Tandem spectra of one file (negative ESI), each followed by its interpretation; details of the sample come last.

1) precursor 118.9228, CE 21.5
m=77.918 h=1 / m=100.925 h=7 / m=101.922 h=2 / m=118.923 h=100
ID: Likely inorganic or metal-containing ion. A better scan would help confirm this. Confidence 0.78. The spectrum may be mixed. Elutes at 38.0 min.

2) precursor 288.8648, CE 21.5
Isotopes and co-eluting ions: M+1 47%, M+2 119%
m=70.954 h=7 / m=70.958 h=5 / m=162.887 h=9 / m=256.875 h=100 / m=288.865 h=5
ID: Likely inorganic or metal-containing ion. A better scan would help confirm this. Confidence 0.78. Elutes at 38.0 min.

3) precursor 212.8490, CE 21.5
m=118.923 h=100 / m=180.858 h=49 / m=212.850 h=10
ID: Likely inorganic or metal-containing ion. Confidence 0.80. The spectrum may be mixed. Elutes at 38.0 min.

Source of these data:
Source: Solanum lycopersicum
Acquired on: Thermo Q Exactive Plus Orbitrap
Preparation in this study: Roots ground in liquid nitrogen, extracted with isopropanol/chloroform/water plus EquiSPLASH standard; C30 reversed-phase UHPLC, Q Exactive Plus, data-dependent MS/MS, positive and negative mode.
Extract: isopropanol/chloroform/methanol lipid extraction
Treatment: hypoxia (48 h waterlogging)
Strain: Moneymaker
Material: roots
Method: C30 reversed phase, negative mode
Project: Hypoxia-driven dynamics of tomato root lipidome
